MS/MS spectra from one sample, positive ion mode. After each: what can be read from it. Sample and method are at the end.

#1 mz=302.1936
strong (>30%): 102.0895 [C5H12NO+]
medium (5-30%): 59.0504 62.0607 72.9358 81.0685 [C6H9+] 82.0650 [C5H8N+] 123.1138 140.9154 162.9991 212.8657
Call: C15H28NO5+; most likely C15H27NO5 as [M+H]+. No structure assigned. Eluted at 325 s.
Chance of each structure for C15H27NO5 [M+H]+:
CC1(C)CC(OC(=O)CCC(=O)O)CC(C)(C)N1CCO 0.09
CCON1C(C)(C)CC(OC(=O)CCC(=O)O)CC1(C)C 0.06
something else 0.85

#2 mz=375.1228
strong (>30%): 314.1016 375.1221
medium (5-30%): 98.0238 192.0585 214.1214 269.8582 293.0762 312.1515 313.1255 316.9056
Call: Tentative composition C14H24NaO10+. This scan alone may not settle the call. Eluted at 320 s.

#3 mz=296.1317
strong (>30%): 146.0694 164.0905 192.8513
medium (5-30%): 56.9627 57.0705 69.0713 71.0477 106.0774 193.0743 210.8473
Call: Mass differences fit C5H8O4 to 164.0905. By mass alone: 146.0694 C8H8N3+. Eluted at 327 s.

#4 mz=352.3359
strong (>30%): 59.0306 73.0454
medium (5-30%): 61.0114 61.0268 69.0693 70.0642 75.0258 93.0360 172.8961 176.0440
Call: By mass alone: 70.0642 C4H8N+, 69.0693 C5H9+. Commonly read as 70.0642 (proline immonium), though other structures fit. Eluted at 324 s.

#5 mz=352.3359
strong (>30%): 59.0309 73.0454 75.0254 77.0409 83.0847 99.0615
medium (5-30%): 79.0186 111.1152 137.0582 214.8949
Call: By mass alone: 111.1152 C8H15+, 83.0847 C6H11+. Eluted at 323 s.

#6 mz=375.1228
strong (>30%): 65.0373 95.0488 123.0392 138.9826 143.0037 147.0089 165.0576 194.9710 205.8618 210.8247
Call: Tentative composition C14H24NaO10+. This scan alone may not settle the call. Some main peaks are unassigned, so the spectrum may be mixed. Eluted at 321 s.

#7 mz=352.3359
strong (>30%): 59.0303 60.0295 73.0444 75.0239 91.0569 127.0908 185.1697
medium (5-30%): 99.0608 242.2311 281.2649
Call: Unknown. Eluted at 330 s.

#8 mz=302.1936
strong (>30%): 81.0701 [C6H9+] 102.0896 [C5H12NO+] 123.1165 [C9H15+]
medium (5-30%): 56.9627 57.0710 67.0537 [C5H7+] 84.0782 85.0637 [C5H9O+] 85.0835 103.0937
Call: C15H28NO5+; most likely C15H27NO5 as [M+H]+. No structure assigned. This scan alone may not settle the call. Eluted at 319 s.
Chance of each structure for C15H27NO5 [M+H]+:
CC1(C)CC(OC(=O)CCC(=O)O)CC(C)(C)N1CCO 0.16
something else 0.84

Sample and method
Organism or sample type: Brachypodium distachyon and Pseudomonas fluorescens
Mass spectrometer: 6520 Quadrupole Time-of-Flight LC/MS
Material: plant growth solution
Strain: Bd21 and SBW25
Data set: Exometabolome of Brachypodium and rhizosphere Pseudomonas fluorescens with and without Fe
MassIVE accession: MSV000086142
